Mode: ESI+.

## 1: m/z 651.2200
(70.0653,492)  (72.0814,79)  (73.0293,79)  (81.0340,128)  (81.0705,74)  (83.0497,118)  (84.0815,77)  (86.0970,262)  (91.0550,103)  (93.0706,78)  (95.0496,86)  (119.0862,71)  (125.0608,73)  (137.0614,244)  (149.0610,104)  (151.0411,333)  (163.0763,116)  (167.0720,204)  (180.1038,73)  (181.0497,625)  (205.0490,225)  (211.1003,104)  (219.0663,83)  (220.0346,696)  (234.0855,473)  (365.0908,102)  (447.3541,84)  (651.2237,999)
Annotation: Small ions: 125.0608 C7H9O2+, 119.0862 C9H11+, 93.0706 C7H9+, 91.0550 C7H7+, 86.0970 C5H12N+, 84.0815 C5H10N+, 81.0705 C6H9+, 73.0293 C3H5O2+, 72.0814 C4H10N+, 70.0653 C4H8N+. No formula scored well. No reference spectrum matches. RT = 2.8 min

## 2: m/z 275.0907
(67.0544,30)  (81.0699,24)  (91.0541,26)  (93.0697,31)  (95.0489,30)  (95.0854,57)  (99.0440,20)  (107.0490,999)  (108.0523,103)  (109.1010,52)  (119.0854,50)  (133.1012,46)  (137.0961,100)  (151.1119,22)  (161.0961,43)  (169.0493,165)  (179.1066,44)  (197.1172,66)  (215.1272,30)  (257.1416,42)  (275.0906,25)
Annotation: Tentative formulas, best first: C15H15O5+ (81% of fragment height). If right, neutral C15H14O5, [M+H]+. Under C15H15O5+: assigned ions: 169.0493 C8H9O4+, 161.0961 C11H13O+, 119.0854 C9H11+, 107.0490 C7H7O+, 95.0854 C7H11+. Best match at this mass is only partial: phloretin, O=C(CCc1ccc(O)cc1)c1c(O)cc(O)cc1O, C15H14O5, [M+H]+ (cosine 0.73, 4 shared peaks). RT = 2.8 min

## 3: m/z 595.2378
(85.0292,25)  (95.0499,28)  (105.0707,29)  (109.0295,25)  (111.0441,41) [C6H7O2+]  (125.0597,47) [C7H9O2+]  (127.0400,21)  (133.0662,27)  (137.0598,36)  (151.0389,999) [C8H7O3+]  (152.0421,91)  (159.0824,23)  (159.1185,24)  (161.0594,50) [C10H9O2+]  (163.0772,23)  (167.0702,51) [C9H11O3+]  (169.0492,132) [C8H9O4+]  (181.0494,135) [C9H9O4+]  (191.0699,48) [C11H11O3+]  (193.0863,64) [C11H13O3+]  (205.0500,33)  (217.1252,24)  (247.1326,34)  (265.1426,205) [C15H21O4+]  (266.1454,35)  (295.0802,65) [C14H15O7+]  (313.0908,62) [C14H17O8+]  (447.3470,40)
Annotation: [M+H]+ of C29H38O13; a weak lead is COc1cc(C(=O)OCC2OC(OC3CC4(C)COC(C)(C3)C4(O)C=CC(C)=CC(=O)O)C(O)C(O)C2O)ccc1O or something close to it. RT = 2.9 min.
Structure candidates for C29H38O13 [M+H]+, most likely first: 43% COc1cc(C(=O)OCC2OC(OC3CC4(C)COC(C)(C3)C4(O)C=CC(C)=CC(=O)O)C(O)C(O)C2O)ccc1O | 57% not listed

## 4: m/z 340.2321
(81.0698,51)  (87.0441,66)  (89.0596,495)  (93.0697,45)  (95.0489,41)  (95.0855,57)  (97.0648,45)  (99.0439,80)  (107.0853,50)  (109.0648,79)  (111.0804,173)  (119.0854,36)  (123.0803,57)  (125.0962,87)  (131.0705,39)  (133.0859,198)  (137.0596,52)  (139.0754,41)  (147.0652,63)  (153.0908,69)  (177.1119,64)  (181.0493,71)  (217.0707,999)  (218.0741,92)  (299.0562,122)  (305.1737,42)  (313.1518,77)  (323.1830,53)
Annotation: Small ions: 95.0855 C7H11+, 89.0596 C4H9O2+, 87.0441 C4H7O2+, 81.0698 C6H9+. No formula scored well. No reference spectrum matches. RT = 2.9 min

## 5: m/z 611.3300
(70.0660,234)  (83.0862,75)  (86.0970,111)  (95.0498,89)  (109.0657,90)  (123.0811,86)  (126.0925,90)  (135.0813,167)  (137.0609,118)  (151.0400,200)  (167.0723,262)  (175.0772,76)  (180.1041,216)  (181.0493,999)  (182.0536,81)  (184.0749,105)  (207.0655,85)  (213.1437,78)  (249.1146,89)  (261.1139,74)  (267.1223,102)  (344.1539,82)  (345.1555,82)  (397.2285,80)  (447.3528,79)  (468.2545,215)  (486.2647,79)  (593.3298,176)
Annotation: Small ions: 137.0609 C8H9O2+, 135.0813 C9H11O+, 126.0925 C7H12NO+, 109.0657 C7H9O+, 86.0970 C5H12N+, 83.0862 C6H11+, 70.0660 C4H8N+. No formula scored well. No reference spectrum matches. RT = 2.9 min

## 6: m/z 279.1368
(81.0699,47) [C6H9+]  (95.0855,38) [C7H11+]  (107.0490,72) [C7H7O+]  (108.0444,33)  (109.0647,46) [C7H9O+]  (111.0803,54) [C7H11O+]  (124.0869,67)  (133.0646,41) [C9H9O+]  (135.0808,37) [C9H11O+]  (147.0805,38) [C10H11O+]  (149.0233,36)  (156.0111,55)  (189.1121,40)  (199.0756,38) [C13H11O2+ loss of C6H8]  (204.0437,122)  (205.0677,61)  (211.0754,112) [C14H11O2+ loss of C5H8]  (219.0800,66) [C16H11O+ loss of C3H8O]  (223.0754,87) [C15H11O2+ loss of C4H8]  (225.0911,45) [C15H13O2+ loss of C4H6]  (233.0958,58) [C17H13O+ loss of C2H6O]  (237.0907,224) [C16H13O2+ loss of C3H6]  (238.0948,54)  (245.1412,43)  (251.1064,55) [C17H15O2+ loss of C2H4]  (261.1265,329) [C19H17O+ loss of H2O]  (262.1301,87)  (279.1370,999) [C19H19O2+ precursor]
Annotation: Ion C19H19O2+, likely [M+H]+ of C19H18O2; structure open. RT = 2.8 min.
Structure candidates for C19H18O2 [M+H]+, most likely first: 24% Oc1ccc2cc1-c1cc(ccc1O)CCC=CC=CC2 | 76% not listed

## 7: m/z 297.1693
(71.0493,93) [C4H7O+]  (81.0699,106) [C6H9+]  (93.0699,134) [C7H9+]  (95.0492,110) [C6H7O+]  (95.0854,216) [C7H11+]  (97.0648,100) [C6H9O+]  (99.0439,167) [C5H7O2+]  (107.0490,692) [C7H7O+]  (107.0855,122) [C8H11+]  (109.0647,158) [C7H9O+]  (111.0804,177) [C7H11O+]  (119.0854,99) [C9H11+]  (123.0803,108)  (125.0598,162) [C7H9O2+]  (127.1119,102) [C8H15O+]  (133.0649,213) [C9H9O+]  (133.1013,109) [C10H13+]  (135.0804,136) [C9H11O+]  (137.0962,90) [C9H13O+]  (153.0909,159) [C9H13O2+]  (161.0960,90) [C11H13O+]  (195.1021,122) [C11H15O3+]  (211.0757,294)  (225.0911,125)  (263.1630,89)  (279.1351,112)  (279.1664,100)  (297.1711,999) [C16H25O5+ precursor]
Annotation: Ion C16H25O5+, likely [M+H]+ of C16H24O5; structure open. This scan alone may not settle the call. RT = 2.7 min

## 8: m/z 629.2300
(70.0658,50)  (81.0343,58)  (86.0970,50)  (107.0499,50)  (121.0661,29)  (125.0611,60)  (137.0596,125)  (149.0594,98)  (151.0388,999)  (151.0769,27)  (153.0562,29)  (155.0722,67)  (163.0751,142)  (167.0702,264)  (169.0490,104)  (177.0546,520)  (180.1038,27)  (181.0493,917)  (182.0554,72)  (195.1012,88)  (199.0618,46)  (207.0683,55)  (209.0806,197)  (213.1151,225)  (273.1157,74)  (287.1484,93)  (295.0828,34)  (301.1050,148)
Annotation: Small ions: 86.0970 C5H12N+, 81.0343 C5H5O+, 70.0658 C4H8N+. No formula scored well. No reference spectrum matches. RT = 2.8 min

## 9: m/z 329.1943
(81.0699,557) [C6H9+]  (93.0698,431) [C7H9+]  (95.0854,400) [C7H11+]  (97.0649,354) [C6H9O+]  (99.0441,565) [C5H7O2+]  (107.0855,504) [C8H11+]  (109.0649,468) [C7H9O+]  (111.0805,466) [C7H11O+]  (123.0802,366)  (125.0597,498) [C7H9O2+]  (125.0961,738)  (127.0753,378) [C7H11O2+]  (137.0597,649) [C8H9O2+]  (137.0962,660) [C9H13O+]  (139.0755,523) [C8H11O2+]  (149.0960,869)  (153.0930,429)  (163.0752,716) [C10H11O2+]  (167.1065,999) [C10H15O2+]  (181.0496,678) [C9H9O4+]  (183.1015,793) [C10H15O3+]  (195.1014,536) [C11H15O3+]  (209.1171,384) [C12H17O3+]  (275.1635,380) [C17H23O3+ loss of 3 H2O]  (277.1472,540)  (281.1742,400) [C16H25O4+ loss of CH4O2]  (293.1732,928) [C17H25O4+ loss of 2 H2O]  (295.1578,546)
Annotation: Best ion formula, uncertain: C17H29O6+. The call may need more than this one scan. RT = 2.8 min.
Structure candidates for C17H28O6 [M+H]+, most likely first: 8% 2,3-bis(butoxycarbonyl)cyclohexane-1-carboxylic acid, CCCCOC(=O)C1CCCC(C(=O)O)C1C(=O)OCCCC | 4% 3,5-bis(butoxycarbonyl)cyclohexane-1-carboxylic acid, CCCCOC(=O)C1CC(C(=O)O)CC(C(=O)OCCCC)C1 | 3% 3,4-bis(butoxycarbonyl)cyclohexane-1-carboxylic acid, CCCCOC(=O)C1CCC(C(=O)O)CC1C(=O)OCCCC | 3% CC(C)COC(=O)C1CCCC(C(=O)O)C1C(=O)OCC(C)C | 82% not listed

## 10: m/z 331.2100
(71.0493,105) [C4H7O+]  (95.0489,105) [C6H7O+]  (95.0853,125) [C7H11+]  (99.0439,142) [C5H7O2+]  (107.0854,143) [C8H11+]  (109.0648,142) [C7H9O+]  (121.1013,113)  (123.0803,121)  (125.0599,154) [C7H9O2+]  (125.0961,211)  (127.1116,146) [C8H15O+]  (137.0598,999) [C8H9O2+]  (149.0960,104)  (151.0393,116)  (151.0753,196) [C9H11O2+]  (153.0908,105) [C9H13O2+]  (155.1066,150) [C9H15O2+]  (163.0754,141)  (167.0702,937)  (191.1094,123)  (209.1180,112)  (211.0751,110)  (277.1787,220)  (279.1582,106)  (285.0794,165)  (288.0995,112)  (295.1946,115)  (297.1681,160)
Annotation: Best ion formula, uncertain: C15H32NaO6+. This ion alone may not settle the call. RT = 2.7 min

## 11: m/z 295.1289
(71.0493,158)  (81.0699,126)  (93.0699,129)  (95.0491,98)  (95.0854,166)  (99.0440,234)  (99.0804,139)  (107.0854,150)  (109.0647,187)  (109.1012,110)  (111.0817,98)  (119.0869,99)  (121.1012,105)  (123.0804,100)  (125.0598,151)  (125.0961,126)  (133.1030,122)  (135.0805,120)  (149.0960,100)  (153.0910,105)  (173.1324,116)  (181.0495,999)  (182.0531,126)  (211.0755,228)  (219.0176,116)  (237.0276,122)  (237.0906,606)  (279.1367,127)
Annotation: Small ions: 173.1324 C13H17+, 111.0817 C7H11O+, 109.1012 C8H13+, 107.0854 C8H11+, 95.0854 C7H11+, 93.0699 C7H9+, 81.0699 C6H9+. No formula scored well. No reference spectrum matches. RT = 2.8 min

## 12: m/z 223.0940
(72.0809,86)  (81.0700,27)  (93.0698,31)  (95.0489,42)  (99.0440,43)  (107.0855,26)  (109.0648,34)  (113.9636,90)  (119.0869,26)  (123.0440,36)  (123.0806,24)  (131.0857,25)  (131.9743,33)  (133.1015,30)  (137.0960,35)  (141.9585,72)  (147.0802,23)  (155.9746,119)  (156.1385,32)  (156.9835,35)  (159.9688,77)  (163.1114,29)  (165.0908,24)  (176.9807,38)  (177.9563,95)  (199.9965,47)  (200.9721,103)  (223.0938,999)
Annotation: Ion formula C10H16NaO4+; adduct and structure open. This ion alone may not settle the call. RT = 2.8 min

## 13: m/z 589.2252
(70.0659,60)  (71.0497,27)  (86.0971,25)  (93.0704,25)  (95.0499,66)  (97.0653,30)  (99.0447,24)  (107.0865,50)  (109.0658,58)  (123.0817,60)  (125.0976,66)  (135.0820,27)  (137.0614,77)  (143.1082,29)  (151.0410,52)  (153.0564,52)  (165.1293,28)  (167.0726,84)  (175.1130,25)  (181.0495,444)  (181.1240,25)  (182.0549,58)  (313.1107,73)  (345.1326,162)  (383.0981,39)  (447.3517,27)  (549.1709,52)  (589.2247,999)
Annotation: Small ions: 109.0658 C7H9O+, 107.0865 C8H11+, 95.0499 C6H7O+, 93.0704 C7H9+, 86.0971 C5H12N+, 70.0659 C4H8N+. No formula scored well. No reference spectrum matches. RT = 2.9 min

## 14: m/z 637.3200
(81.0339,33)  (123.0449,31)  (148.0756,635) [C9H10NO+]  (149.0814,51)  (151.0408,58)  (155.0718,40)  (166.0862,999) [C9H12NO2+]  (167.0896,93)  (181.0495,112)  (183.0657,113)  (194.0812,354) [C10H12NO3+]  (195.0875,41)  (197.0475,75)  (231.1502,21)  (259.1490,37)  (273.1591,384) [C16H21N2O2+]  (274.1669,61)  (291.1696,118) [C16H23N2O3+]  (301.1534,522) [C17H21N2O3+]  (302.1573,98)  (319.1297,46) [C16H19N2O5+]  (319.1643,806) [C17H23N2O4+]  (320.1674,165)  (341.1524,22)  (343.1653,81) [C19H23N2O4+]  (344.1725,187)  (345.1807,47) [C19H25N2O4+]  (389.1770,43) [C25H25O4+]
Annotation: Best ion formula, uncertain: C34H45N4O8+. RT = 2.9 min

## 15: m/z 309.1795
(55.0547,148) [C4H7+]  (83.0855,344) [C6H11+]  (95.0491,36)  (95.0853,31)  (97.0647,27)  (99.0440,46) [C5H7O2+]  (107.0855,31)  (109.0648,37)  (119.0853,29)  (123.0802,32)  (125.0962,33)  (126.0914,999) [C7H12NO+]  (127.0948,82)  (133.1013,36)  (138.0912,31)  (147.0439,31)  (161.0959,32)  (166.0861,333) [C9H12NO2+]  (167.0896,38)  (179.1065,42) [C11H15O2+]  (181.0497,31)  (184.0967,29)  (197.1172,51) [C11H17O3+]  (243.1221,58)  (245.0692,29)  (261.1329,36)  (291.1694,458) [C16H23N2O3+ loss of H2O]  (292.1730,102)
Annotation: Best ion formula, uncertain: C16H25N2O4+. This ion alone may not settle the call. RT = 2.7 min

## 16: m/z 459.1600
(95.0490,175) [C6H7O+]  (95.0862,117) [C7H11+]  (97.0656,132) [C6H9O+]  (99.0441,226) [C5H7O2+]  (107.0500,102) [C7H7O+]  (107.0867,122) [C8H11+]  (109.0650,184) [C7H9O+]  (119.0869,97)  (123.0820,110)  (125.0974,142)  (127.0766,96) [C7H11O2+]  (137.0598,309) [C8H9O2+]  (137.0977,96)  (149.0981,99)  (151.0409,145)  (151.0751,175) [C9H11O2+]  (153.0928,140)  (165.0931,158)  (166.0862,709)  (167.0722,141)  (167.0922,103)  (167.1091,114)  (181.0520,116)  (195.1046,122)  (232.0703,999)  (233.0781,135) [C11H14NaO4+]  (274.0973,96)  (459.1621,862) [C22H28NaO9+ precursor]
Annotation: [M+Na]+ of C22H28O9; a weak lead is COc1cc(C(O)C(CO)Oc2c(OC)cc(C=CCO)cc2OC)cc(OC)c1O or something close to it. This scan alone may not settle the call. RT = 2.7 min.
Structure candidates for C22H28O9 [M+Na]+, most likely first: 40% COc1cc(C(O)C(CO)Oc2c(OC)cc(C=CCO)cc2OC)cc(OC)c1O | 60% not listed

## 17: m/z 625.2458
(81.0335,20)  (140.0468,31)  (151.0389,44) [C8H7O3+]  (155.0703,39)  (181.0495,999) [C9H9O4+]  (182.0529,111)  (193.0861,27)  (199.0602,67) [C9H11O5+]  (247.1323,23)  (265.1428,118) [C15H21O4+]  (266.1463,29)  (325.0909,32)  (343.1021,33)
Annotation: [M+H]+ of C30H40O14; a weak lead is COc1cc(C(=O)OCC2OC(OC3CC4(C)COC(C)(C3)C4(O)C=CC(C)=CC(=O)O)C(O)C(O)C2O)cc(OC)c1O or something close to it. Likely class: Tannins. RT = 2.9 min.
Structure candidates for C30H40O14 [M+H]+, most likely first: 64% COc1cc(C(=O)OCC2OC(OC3CC4(C)COC(C)(C3)C4(O)C=CC(C)=CC(=O)O)C(O)C(O)C2O)cc(OC)c1O | 36% not listed

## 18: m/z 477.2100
(81.0699,42) [C6H9+]  (85.0284,95) [C4H5O2+]  (99.0440,66) [C5H7O2+]  (99.0804,98) [C6H11O+]  (107.0854,42) [C8H11+]  (109.0649,43) [C7H9O+]  (123.0804,47)  (125.0597,48) [C7H9O2+]  (125.0976,56)  (135.0820,37)  (137.0600,47) [C8H9O2+]  (151.0390,999) [C8H7O3+]  (153.0932,36)  (169.0492,87) [C8H9O4+]  (181.0498,42) [C9H9O4+]  (199.0787,35)  (211.0763,81) [C14H11O2+]  (223.0754,78) [C15H11O2+]  (237.0909,119) [C16H13O2+]  (251.1087,39)  (253.0698,51) [C12H13O6+]  (261.1303,36)  (275.0905,75) [C15H15O5+]  (279.1371,313) [C19H19O2+]  (280.1455,63)  (297.1475,284) [C19H21O3+]  (298.1511,74)  (447.3560,39)
Annotation: Ion C25H33O9+, likely [M+H]+ of C25H32O9; structure open. This scan alone may not settle the call. RT = 2.9 min

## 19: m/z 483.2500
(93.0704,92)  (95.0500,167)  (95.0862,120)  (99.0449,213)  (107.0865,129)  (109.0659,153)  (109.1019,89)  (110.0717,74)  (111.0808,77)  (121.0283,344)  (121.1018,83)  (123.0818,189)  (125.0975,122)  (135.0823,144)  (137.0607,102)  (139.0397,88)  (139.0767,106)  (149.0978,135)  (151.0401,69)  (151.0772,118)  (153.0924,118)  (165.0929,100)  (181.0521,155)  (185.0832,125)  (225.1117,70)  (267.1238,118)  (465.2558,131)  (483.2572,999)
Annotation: Small ions: 109.1019 C8H13+, 109.0659 C7H9O+, 107.0865 C8H11+, 99.0449 C5H7O2+, 95.0862 C7H11+, 95.0500 C6H7O+, 93.0704 C7H9+. No formula scored well. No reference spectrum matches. RT = 2.9 min

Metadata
Species: Homo sapiens
Acquired on: Q Exactive
Preparation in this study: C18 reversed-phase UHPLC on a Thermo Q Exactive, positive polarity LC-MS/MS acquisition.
Material: feces
Method: C18 RP-UHPLC, positive mode, Q Exactive
Dataset: ONR HumanStudy
Accession: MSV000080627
